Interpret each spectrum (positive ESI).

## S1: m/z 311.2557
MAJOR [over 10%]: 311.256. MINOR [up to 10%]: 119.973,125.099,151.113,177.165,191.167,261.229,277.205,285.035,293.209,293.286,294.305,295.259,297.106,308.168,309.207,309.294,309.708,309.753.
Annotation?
Ion formula probably C19H35O3+. This scan alone may not settle the call. It comes off at 425 s.

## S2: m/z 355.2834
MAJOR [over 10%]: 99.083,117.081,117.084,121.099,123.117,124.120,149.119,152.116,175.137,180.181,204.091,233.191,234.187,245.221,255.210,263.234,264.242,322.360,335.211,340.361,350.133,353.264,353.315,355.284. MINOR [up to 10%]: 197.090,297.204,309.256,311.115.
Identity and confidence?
Composition C21H39O4+; not identified further. This scan alone may not settle the call. Some main peaks are unassigned, so the spectrum may be mixed. It comes off at 426 s.

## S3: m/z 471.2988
MAJOR [over 10%]: 89.060 [C4H9O2+],195.122,275.071,391.342 [C22H47O5+],392.345. MINOR [up to 10%]: 85.102 [C6H13+],117.093,133.088,143.071 [C7H11O3+],166.816,173.124,177.109,179.124,194.969,202.121,204.042,241.256,253.155,257.071 [C8H17O7S+],311.255 [C19H35O3+],329.303 [C20H41O3+],346.202,391.271 [C20H39O7+],393.347,439.359,453.314,455.347,460.333.
Best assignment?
Tentatively CCCCCCCCCCCCCCOCCOCCOCCOCCOS(=O)(=O)O or a related isomer (C22H46O8S, [M+H]+). This scan alone may not settle the call. (p = 0.65). It comes off at 426 s.
Candidates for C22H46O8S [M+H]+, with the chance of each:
CCCCCCCCCCCCCCOCCOCCOCCOCCOS(=O)(=O)O 0.65
something else 0.35

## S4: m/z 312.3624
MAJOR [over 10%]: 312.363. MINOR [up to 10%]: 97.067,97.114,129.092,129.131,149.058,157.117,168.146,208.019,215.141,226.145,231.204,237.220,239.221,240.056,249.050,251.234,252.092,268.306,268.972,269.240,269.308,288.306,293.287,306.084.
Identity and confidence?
Ion formula probably C21H46N+. This scan alone may not settle the call. It comes off at 427 s.

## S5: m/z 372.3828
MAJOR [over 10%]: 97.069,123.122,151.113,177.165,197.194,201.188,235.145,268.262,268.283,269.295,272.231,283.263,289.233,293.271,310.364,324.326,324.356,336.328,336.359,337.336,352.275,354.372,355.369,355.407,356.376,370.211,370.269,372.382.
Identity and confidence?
Ion formula probably C23H50NO2+. It comes off at 427 s.

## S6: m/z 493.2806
MAJOR [over 10%]: 133.088,413.323 [C22H46NaO5+],414.328,491.322. MINOR [up to 10%]: 141.167,167.097,177.117,179.127 [C8H19O4+],181.078,181.123 [C11H17O2+],197.225 [C14H29+],216.954,219.212 [C16H27+],221.136,239.099,240.100,243.146,277.249 [C17H34NaO+],279.069,280.165,283.175 [C12H27O7+],315.119,373.230,377.213,391.346,415.337,479.394,493.278.
What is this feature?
Tentatively CCCCCCCCCCCCCCOCCOCCOCCOCCOS(=O)(=O)O or a related isomer (C22H46O8S, [M+Na]+). Class: Organic sulfuric acids and derivatives. This ion alone may not settle the call. (p = 0.55). It comes off at 429 s.

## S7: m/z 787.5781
MAJOR [over 10%]: 89.059 [C4H9O2+],99.120,113.141,115.071,117.091 [C6H13O2+],133.086 [C6H13O3+],161.117 [C8H17O3+],177.110 [C8H17O4+],197.116 [C11H17O3+],221.137 [C10H21O5+],221.162,238.123,257.167,265.168,283.172,285.278 [C18H37O2+],300.242,309.196,311.189 [C17H27O5+],327.205 [C14H31O8+],373.338,376.224,401.017,485.287,721.497,784.442,784.492,787.581 [precursor].
Best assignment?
Ion C40H83O14+, likely [M+H]+ of C40H82O14; structure open. This scan alone may not settle the call. (p = 0.75). It comes off at 433 s.
Candidates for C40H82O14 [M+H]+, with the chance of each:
CCCCCCCCCCCCCCOCCOCCOCCOCCOCCOCCOCCOCCOCCOCCOCCOCCOCCO 0.25
something else 0.75

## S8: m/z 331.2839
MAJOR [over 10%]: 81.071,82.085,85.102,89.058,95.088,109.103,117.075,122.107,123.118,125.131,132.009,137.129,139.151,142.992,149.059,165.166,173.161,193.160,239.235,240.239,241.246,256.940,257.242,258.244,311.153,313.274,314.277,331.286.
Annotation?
Composition C19H39O4+; not identified further. Some main peaks are unassigned, so the spectrum may be mixed. It comes off at 433 s.

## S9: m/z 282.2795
MAJOR [over 10%]: 247.244 [C18H31+],265.252 [C18H33O+],282.280 [precursor]. MINOR [up to 10%]: 85.103 [C6H13+],93.071 [C7H9+],95.086 [C7H11+],97.066 [C6H9O+],97.103,99.081 [C6H11O+],107.087 [C8H11+],109.102 [C8H13+],111.081 [C7H11O+],111.119 [C8H15+],114.092 [C6H12NO+],121.101 [C9H13+],135.119 [C10H15+],139.109,141.129 [C9H17O+],142.123 [C8H16NO+],149.135,151.149 [C11H19+],156.138 [C9H18NO+],163.148,170.154 [C10H20NO+],198.183 [C12H24NO+],226.218 [C14H28NO+],248.248,266.256.
What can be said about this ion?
Ion C18H36NO+, likely [M+H]+ of C18H35NO; structure open. (p = 0.79). It comes off at 434 s.

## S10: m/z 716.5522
MAJOR [over 10%]: 133.087 [C6H13O3+],177.112 [C8H17O4+],716.552 [precursor]. MINOR [up to 10%]: 87.044 [C4H7O2+],89.060 [C4H9O2+],97.103 [C7H13+],117.093,127.150,131.070 [C6H11O3+],134.092,141.164 [C10H21+],173.156 [C10H21O2+],175.091,221.138 [C10H21O5+],223.153 [C10H23O5+],285.281 [C18H37O2+],329.307 [C20H41O3+],441.228,504.317,633.445,633.473,634.454,635.453,655.493 [C34H71O11+],656.516,699.528 [C36H75O12+],700.525 [C35H74NO12+],714.454.
What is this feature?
Ion formula probably C36H78NO12+. (p = 0.74). It comes off at 436 s.

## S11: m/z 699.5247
MAJOR [over 10%]: 87.044 [C4H7O2+],89.062 [C4H9O2+],127.152,133.088,134.089,135.105,176.096,177.111 [C8H17O4+],189.110 [C9H17O4+],195.121 [C8H19O5+],202.975,211.078 [C14H11O2+],227.131 [C12H19O4+],241.251 [C16H33O+],287.290,303.113,329.304 [C20H41O3+],330.311,369.733,389.654,415.254 [C18H39O10+],457.310,503.308 [C22H47O12+],504.306,545.398,633.462 [C34H65O10+],656.491,699.526 [precursor].
What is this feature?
Ion formula probably C36H75O12+. This scan alone may not settle the call. (p = 0.72). It comes off at 436 s.
Candidates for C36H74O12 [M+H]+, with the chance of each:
CCCCCCCCCCCCCCOCCOCCOCCOCCOCCOCCOCCOCCOCCOCCOCCO 0.13
something else 0.87

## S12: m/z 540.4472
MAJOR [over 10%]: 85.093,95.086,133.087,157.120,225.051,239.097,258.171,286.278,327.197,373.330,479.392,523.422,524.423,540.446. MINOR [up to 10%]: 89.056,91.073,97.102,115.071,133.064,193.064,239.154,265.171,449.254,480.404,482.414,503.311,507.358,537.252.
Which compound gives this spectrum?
Ion formula probably C28H62NO8+. This scan alone may not settle the call. It comes off at 442 s.

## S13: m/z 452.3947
MAJOR [over 10%]: 89.060,133.087,239.147 [C10H23O6+],435.368 [C24H51O6+],436.369,452.395 [precursor]. MINOR [up to 10%]: 90.068,111.121,133.112,141.163,143.080,174.135,175.145,177.115,197.232,221.140,228.176,240.155,241.255,253.158,285.278,317.189,331.259,409.310,430.062,437.372,437.495,448.253.
Identity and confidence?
Tentatively CCCCCCCCCCCCCCOCCOCCOCCOCCOCCO or a related isomer (C24H50O6, [M+NH4]+). (p = 0.50). It comes off at 443 s.
Candidates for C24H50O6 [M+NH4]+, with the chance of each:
CCCCCCCCCCCCCCOCCOCCOCCOCCOCCO 0.50
something else 0.50

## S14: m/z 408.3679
MAJOR [over 10%]: 195.122 [C8H19O5+],391.342 [C22H47O5+],392.346. MINOR [up to 10%]: 89.061,97.103,107.071,113.137,115.112,127.149,133.087,151.095,177.113,196.124,197.125,197.228,347.317,393.344,408.367 [precursor].
What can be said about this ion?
Tentatively 2-[2-[2-(2-tetradecoxyethoxy)ethoxy]ethoxy]ethanol, CCCCCCCCCCCCCCOCCOCCOCCOCCO or a related isomer (C22H46O5, [M+NH4]+). (p = 0.62). It comes off at 443 s.
Candidates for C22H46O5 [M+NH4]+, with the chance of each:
2-[2-[2-(2-tetradecoxyethoxy)ethoxy]ethoxy]ethanol, CCCCCCCCCCCCCCOCCOCCOCCOCCO 0.62
something else 0.38

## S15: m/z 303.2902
MAJOR [over 10%]: 85.102 [C6H13+],89.061,107.071 [C4H11O3+],108.072,303.292 [precursor]. MINOR [up to 10%]: 89.088,90.060,97.098,99.118 [C7H15+],106.888,113.132 [C8H17+],116.986,125.069,127.150 [C9H19+],141.166,141.183,142.980,186.985,189.047,197.233,198.230,220.890,241.258.
What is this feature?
Ion C18H39O3+, likely [M+H]+ of C18H38O3; structure open. This scan alone may not settle the call. (p = 0.87). It comes off at 445 s.
Candidates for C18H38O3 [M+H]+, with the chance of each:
2-(2-tetradecoxyethoxy)ethanol, CCCCCCCCCCCCCCOCCOCCO 0.41
something else 0.59

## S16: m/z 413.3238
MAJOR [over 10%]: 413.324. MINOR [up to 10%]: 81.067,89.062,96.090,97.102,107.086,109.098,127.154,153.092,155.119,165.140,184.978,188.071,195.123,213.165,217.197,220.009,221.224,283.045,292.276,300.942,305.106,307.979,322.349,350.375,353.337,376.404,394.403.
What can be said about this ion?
Ion formula probably C22H46NaO5+. This ion alone may not settle the call. It comes off at 446 s.

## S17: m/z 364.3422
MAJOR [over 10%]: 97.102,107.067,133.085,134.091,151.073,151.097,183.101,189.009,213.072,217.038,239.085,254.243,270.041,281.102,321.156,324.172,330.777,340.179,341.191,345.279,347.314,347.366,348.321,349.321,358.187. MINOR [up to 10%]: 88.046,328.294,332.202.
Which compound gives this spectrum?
Ion formula probably C20H46NO4+. This ion alone may not settle the call. It comes off at 446 s.

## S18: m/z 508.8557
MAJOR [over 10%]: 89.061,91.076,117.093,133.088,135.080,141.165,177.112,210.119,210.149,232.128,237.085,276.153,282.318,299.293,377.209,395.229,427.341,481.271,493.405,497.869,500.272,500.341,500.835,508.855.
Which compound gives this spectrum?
Fragments with one fitting formula: 141.165 C10H21+, 91.076 C4H11O2+, 89.061 C4H9O2+. It comes off at 446 s.

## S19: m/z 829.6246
MAJOR [over 10%]: 101.097 [C6H13O+],115.113 [C7H15O+],117.093 [C6H13O2+],173.154 [C10H21O2+],174.159,175.133 [C9H19O3+],191.166 [C10H23O3+],231.196 [C13H27O3+],233.176 [C12H25O4+],249.207 [C13H29O4+],289.238 [C16H33O4+],829.624 [precursor]. MINOR [up to 10%]: 116.116,159.139,232.202,247.189,250.211,290.241,291.217 [C15H31O5+],307.248 [C16H35O5+],347.280 [C19H39O5+],349.257,365.291,367.273,423.333,425.320,825.585,826.583.
Annotation?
Ion C43H89O14+, likely [M+H]+ of C43H88O14; structure open. Class: Organooxygen compounds. This scan alone may not settle the call. (p = 0.82). It comes off at 452 s.
Candidates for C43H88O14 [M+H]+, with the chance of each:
CCCCOC(C)COC(C)COC(C)COC(C)COC(C)COC(C)COC(C)COC(C)COC(C)COC(C)COC(C)COC(C)COC(C)CO 0.15
CCCCOCC(C)OCC(C)OCC(C)OCC(C)OCC(C)OCC(C)OCC(C)OCC(C)OCC(C)OCC(C)OCC(C)OCC(C)OCC(C)O (in silico) 0.06
CCCCOCCCOCCCOCCCOCCCOCCCOCCCOCCCOCCCOCCCOCCCOCCCOCCCOCCCO 0.04
something else 0.75

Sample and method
Organism: Homo sapiens
Mass spectrometer: maXis
Preparation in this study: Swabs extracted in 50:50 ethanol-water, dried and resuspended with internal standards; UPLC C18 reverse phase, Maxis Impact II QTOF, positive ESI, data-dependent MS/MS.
Time: Week 10
Material: skin swab, armpit
Method: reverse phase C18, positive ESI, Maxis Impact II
Clinical group: healthy
Project: Lululemon clothes study
Accession: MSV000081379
